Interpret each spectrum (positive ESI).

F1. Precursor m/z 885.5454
strong (>30%): 625.5200 [C41H69O4+]
medium (5-30%): 282.9301 283.9791 603.5032 723.6357 800.5648 867.5228
weak (<5%): 269.2631 339.3003 343.2727 581.4144 868.4827
Call: Probably PI 38:5, C47H81O13P, as [M+H]+. Estimated probability 0.74. RT 46.4 min.

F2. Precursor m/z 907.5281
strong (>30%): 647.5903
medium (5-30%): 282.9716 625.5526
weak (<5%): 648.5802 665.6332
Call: Tentative composition C47H81NaO13P+. A better scan would help confirm this. RT 46.4 min.

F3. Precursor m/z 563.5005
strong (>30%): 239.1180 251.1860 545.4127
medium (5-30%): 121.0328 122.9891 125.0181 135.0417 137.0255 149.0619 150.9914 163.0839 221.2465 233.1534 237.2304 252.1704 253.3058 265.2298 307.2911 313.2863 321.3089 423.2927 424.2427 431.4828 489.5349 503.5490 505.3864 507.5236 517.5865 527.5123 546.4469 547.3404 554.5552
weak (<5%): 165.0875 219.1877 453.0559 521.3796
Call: Ion formula C36H67O4+; adduct and structure open. A better scan would help confirm this. Some main peaks are unassigned, so the spectrum may be mixed. RT 46.4 min.

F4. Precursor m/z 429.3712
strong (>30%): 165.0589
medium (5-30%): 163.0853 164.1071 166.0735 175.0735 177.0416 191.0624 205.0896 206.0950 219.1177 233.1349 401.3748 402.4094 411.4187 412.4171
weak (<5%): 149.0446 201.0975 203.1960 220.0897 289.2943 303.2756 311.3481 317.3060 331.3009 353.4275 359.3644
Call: Ion formula C29H49O2+; adduct and structure open. A better scan would help confirm this. Some main peaks are unassigned, so the spectrum may be mixed. RT 46.5 min.

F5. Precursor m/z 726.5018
strong (>30%): 146.9818 [C2H5NaO4P+] 521.4563 543.4383
medium (5-30%): 184.0733 667.4298 [C35H65NaO8P+ loss of C3H9N] 726.5042 [precursor]
weak (<5%): 413.2065 439.2220 [C21H37NaO6P+]
Call: Ion C38H74NNaO8P+, likely [M+Na]+ of C38H74NO8P; structure open. Class: Glycerophospholipids. Estimated probability 0.87. RT 46.5 min.

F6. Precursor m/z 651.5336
strong (>30%): 184.0733
medium (5-30%): 91.0539 93.0696 95.0853 97.1008 105.0697 107.0853 109.1010 117.0697 119.0854 121.1011 131.0855 133.1010 135.1169 145.1012 149.1324 159.1169 185.0769
weak (<5%): 123.1166 124.9999 143.0856 147.1165
Call: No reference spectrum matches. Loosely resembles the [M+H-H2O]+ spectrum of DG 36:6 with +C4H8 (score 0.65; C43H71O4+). Formula candidates: C43H71O4+ 0.72. The first would be C43H70O4 as [M+H]+. Under C43H71O4+: fragments: 159.1169 C12H15+, 149.1324 C11H17+, 145.1012 C11H13+, 135.1169 C10H15+, 133.1010 C10H13+, 131.0855 C10H11+, 123.1166 C9H15+, 121.1011 C9H13+, 119.0854 C9H11+, 117.0697 C9H9+, 109.1010 C8H13+, 107.0853 C8H11+, 105.0697 C8H9+, 97.1008 C7H13+, 95.0853 C7H11+, 93.0696 C7H9+, 91.0539 C7H7+. RT 46.5 min.

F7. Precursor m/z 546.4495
strong (>30%): 447.3605 [C32H47O+ loss of C2H13NO3] 528.5707
medium (5-30%): 486.5448 527.6794 529.4518
Call: Tentative composition C34H60NO4+. Estimated probability 0.55. RT 46.7 min.

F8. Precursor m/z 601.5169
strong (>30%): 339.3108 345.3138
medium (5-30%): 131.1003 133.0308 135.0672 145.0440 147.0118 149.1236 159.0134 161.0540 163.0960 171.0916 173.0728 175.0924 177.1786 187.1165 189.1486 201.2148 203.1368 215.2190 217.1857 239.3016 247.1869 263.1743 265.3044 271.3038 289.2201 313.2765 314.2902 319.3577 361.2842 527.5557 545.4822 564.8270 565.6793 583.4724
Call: Tentative composition C39H69O4+. RT 46.8 min.

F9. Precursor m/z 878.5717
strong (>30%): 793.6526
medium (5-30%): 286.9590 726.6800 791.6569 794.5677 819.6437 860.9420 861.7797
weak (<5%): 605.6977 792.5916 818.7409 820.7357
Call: Tentative composition C45H85NO13P+. This ion alone may not settle the call. Some main peaks are unassigned, so the spectrum may be mixed. RT 46.9 min.

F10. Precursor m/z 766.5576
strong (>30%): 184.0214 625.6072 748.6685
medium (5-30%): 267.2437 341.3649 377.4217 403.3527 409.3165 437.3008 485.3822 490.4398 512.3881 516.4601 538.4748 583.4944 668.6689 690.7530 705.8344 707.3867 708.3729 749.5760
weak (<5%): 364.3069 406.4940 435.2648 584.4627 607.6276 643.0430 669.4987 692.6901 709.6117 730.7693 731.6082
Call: Tentative composition C40H81NO10P+. RT 47.0 min.

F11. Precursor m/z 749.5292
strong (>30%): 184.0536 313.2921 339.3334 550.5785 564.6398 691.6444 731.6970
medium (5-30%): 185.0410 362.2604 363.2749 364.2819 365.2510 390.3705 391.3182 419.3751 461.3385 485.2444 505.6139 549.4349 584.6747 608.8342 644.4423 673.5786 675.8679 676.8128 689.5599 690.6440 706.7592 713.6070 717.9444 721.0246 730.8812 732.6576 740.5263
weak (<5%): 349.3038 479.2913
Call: Tentative composition C40H78O10P+. A better scan would help confirm this. RT 47.1 min.

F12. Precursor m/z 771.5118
strong (>30%): 120.9661 313.2737 [C19H37O3+] 339.2895 [C21H39O3+] 433.2323 [C19H39NaO7P+] 459.2480 [C21H41NaO7P+]
medium (5-30%): 184.0733 195.0030 [C3H9NaO6P+] 335.2562 [C19H36NaO3+] 361.2717 [C21H38NaO3+]
Call: Tentative composition C40H77NaO10P+. RT 47.1 min.

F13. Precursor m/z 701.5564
strong (>30%): 183.9921 [C7H5O4P+•]
medium (5-30%): 641.5788 642.5033 683.5939
Call: Ion C39H78N2O6P+, likely [M+H]+ of C39H77N2O6P; structure open. A better scan would help confirm this. Estimated probability 0.79. RT 47.1 min.

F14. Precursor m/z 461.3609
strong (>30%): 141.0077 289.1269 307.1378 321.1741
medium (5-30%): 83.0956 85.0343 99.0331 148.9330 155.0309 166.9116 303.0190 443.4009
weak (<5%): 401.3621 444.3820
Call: Tentative composition C29H49O4+. A better scan would help confirm this. Some main peaks are unassigned, so the spectrum may be mixed. RT 47.2 min.

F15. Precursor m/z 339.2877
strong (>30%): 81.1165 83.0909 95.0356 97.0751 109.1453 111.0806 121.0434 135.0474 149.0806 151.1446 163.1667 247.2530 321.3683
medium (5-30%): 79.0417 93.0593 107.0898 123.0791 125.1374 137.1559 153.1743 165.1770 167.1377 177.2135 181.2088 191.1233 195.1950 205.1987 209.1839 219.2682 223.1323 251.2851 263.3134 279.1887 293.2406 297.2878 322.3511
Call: Ion formula C21H39O3+; adduct and structure open. A better scan would help confirm this. Some main peaks are unassigned, so the spectrum may be mixed. RT 47.2 min.

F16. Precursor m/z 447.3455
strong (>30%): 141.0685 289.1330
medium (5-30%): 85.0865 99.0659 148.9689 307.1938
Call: Tentative composition C28H47O4+. A better scan would help confirm this. Some main peaks are unassigned, so the spectrum may be mixed. RT 47.2 min.

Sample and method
Sample origin: Homo sapiens
Mass spectrometer: LTQ Orbitrap Velos
Study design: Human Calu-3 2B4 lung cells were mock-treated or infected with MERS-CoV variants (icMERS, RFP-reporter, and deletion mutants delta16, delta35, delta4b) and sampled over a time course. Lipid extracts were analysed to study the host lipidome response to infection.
Material: Calu-3 2B4 cells
Treatment: icMERS-CoV infection
Time: 0 hours
Method: lipidomics, positive mode
Dataset: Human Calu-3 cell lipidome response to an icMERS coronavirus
